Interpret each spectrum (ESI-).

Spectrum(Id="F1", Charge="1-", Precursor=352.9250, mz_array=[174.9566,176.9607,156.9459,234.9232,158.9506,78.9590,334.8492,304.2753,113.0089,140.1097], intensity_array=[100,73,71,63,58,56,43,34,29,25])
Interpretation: Likely inorganic or metal-containing ion. Estimated probability 0.80. Eluted at 18.6 min. Collision energy 40.

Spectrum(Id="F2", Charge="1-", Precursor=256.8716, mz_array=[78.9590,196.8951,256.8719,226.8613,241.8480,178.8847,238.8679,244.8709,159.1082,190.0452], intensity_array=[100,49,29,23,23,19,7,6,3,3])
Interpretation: Likely inorganic or metal-containing ion. Estimated probability 0.80. The spectrum may be mixed. Eluted at 18.8 min. Collision energy 40.

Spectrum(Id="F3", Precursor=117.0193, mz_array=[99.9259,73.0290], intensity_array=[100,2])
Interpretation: Composition C4H5O4-; not identified further. The spectrum may be mixed. Eluted at 18.7 min. Collision energy 40.

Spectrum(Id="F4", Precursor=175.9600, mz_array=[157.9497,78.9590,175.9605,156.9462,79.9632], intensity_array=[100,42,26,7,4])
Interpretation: Likely inorganic or metal-containing ion. Estimated probability 0.80. Eluted at 18.8 min. Collision energy 40.

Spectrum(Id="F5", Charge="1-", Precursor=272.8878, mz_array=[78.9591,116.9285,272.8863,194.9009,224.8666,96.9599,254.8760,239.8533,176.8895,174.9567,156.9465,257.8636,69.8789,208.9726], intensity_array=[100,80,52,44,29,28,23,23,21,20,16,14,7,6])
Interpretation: Likely inorganic or metal-containing ion. Estimated probability 0.80. Eluted at 18.8 min. Collision energy 40.

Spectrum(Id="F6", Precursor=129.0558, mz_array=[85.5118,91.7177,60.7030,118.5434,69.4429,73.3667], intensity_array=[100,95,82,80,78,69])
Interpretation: Composition C6H9O3-; not identified further. This scan alone may not settle the call. Much of the strong signal is not assigned to this ion. The spectrum may be mixed. Eluted at 18.7 min. Collision energy 40.

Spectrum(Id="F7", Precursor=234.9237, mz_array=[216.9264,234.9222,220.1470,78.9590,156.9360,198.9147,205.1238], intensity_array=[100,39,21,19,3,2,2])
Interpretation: Likely inorganic or metal-containing ion. Estimated probability 0.80. The spectrum may be mixed. Eluted at 18.7 min. Collision energy 40.

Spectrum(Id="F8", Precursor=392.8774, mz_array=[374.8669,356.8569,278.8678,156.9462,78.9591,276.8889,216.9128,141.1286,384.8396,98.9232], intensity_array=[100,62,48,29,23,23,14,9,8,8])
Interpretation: Likely inorganic or metal-containing ion. Estimated probability 0.80. Eluted at 18.8 min. Collision energy 40.

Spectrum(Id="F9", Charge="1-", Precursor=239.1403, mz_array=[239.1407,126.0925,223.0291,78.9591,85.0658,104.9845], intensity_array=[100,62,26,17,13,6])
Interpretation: Ion formula probably C12H19N2O3-. Estimated probability 0.82. Eluted at 18.8 min. Collision energy 40.
Annotated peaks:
  m/z 239.1407 C12H19N2O3- (precursor)
  m/z 126.0925 C7H12NO-
  m/z 85.0658 C5H9O-

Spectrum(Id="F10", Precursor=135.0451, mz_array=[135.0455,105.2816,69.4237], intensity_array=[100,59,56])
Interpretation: Composition C8H7O2-; not identified further. This scan alone may not settle the call. The spectrum may be mixed. Eluted at 18.6 min. Collision energy 40.

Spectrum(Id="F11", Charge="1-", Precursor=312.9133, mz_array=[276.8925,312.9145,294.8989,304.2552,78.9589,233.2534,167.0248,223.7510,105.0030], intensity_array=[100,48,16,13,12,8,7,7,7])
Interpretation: Likely inorganic or metal-containing ion. Estimated probability 0.80. Eluted at 18.8 min. Collision energy 40.

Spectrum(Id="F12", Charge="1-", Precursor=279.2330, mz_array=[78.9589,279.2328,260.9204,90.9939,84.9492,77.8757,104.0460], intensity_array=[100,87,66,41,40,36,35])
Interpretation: Ion formula probably C18H31O2-. Much of the strong signal is not assigned to this ion. Eluted at 18.7 min. Collision energy 40.

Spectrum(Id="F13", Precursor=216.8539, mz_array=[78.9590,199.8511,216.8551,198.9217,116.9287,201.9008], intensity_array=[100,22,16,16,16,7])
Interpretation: Likely inorganic or metal-containing ion. Estimated probability 0.80. The spectrum may be mixed. Eluted at 18.8 min. Collision energy 40.

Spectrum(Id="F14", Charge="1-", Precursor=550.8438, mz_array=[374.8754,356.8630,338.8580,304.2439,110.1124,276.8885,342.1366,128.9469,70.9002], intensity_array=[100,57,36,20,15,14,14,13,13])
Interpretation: Likely inorganic or metal-containing ion. Estimated probability 0.80. Eluted at 18.8 min. Collision energy 40.

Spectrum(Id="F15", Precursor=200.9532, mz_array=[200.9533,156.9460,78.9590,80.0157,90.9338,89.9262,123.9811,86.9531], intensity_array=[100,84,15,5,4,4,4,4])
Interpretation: Likely inorganic or metal-containing ion. Estimated probability 0.65. Eluted at 18.8 min. Collision energy 40.

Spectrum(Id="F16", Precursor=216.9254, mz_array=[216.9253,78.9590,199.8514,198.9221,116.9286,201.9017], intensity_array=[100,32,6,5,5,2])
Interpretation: Likely inorganic or metal-containing ion. Estimated probability 0.80. Eluted at 18.8 min. Collision energy 40.

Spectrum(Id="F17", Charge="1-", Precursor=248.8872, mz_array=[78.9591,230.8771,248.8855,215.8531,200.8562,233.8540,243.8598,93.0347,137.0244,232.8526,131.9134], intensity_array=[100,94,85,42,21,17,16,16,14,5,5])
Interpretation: Likely inorganic or metal-containing ion. Estimated probability 0.80. Eluted at 18.8 min. Collision energy 40.

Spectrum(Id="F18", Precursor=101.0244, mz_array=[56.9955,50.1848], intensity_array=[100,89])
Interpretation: Composition C4H5O3-; not identified further. This scan alone may not settle the call. The spectrum may be mixed. Eluted at 18.8 min. Collision energy 40.

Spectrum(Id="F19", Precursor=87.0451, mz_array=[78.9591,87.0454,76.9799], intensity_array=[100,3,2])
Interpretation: Ion formula probably C4H7O2-. Much of the strong signal is not assigned to this ion. The spectrum may be mixed. Eluted at 18.8 min. Collision energy 40.

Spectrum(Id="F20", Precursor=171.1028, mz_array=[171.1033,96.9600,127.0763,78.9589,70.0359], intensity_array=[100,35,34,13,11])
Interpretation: Ion formula probably C9H15O3-. The spectrum may be mixed. Eluted at 18.8 min. Collision energy 40.

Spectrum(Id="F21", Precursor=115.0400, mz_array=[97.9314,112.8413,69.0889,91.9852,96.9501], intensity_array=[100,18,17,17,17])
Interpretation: Ion formula probably C5H7O3-. The spectrum may be mixed. Eluted at 18.8 min. Collision energy 40.

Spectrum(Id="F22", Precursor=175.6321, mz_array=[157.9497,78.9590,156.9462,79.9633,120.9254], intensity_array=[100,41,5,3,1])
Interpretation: Likely inorganic or metal-containing ion. Estimated probability 0.80. The spectrum may be mixed. Eluted at 18.8 min. Collision energy 40.

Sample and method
Acquired on: Thermo Q Exactive HF-X Orbitrap
Run type: pooled QC
Method: negative ion data-dependent MS/MS
This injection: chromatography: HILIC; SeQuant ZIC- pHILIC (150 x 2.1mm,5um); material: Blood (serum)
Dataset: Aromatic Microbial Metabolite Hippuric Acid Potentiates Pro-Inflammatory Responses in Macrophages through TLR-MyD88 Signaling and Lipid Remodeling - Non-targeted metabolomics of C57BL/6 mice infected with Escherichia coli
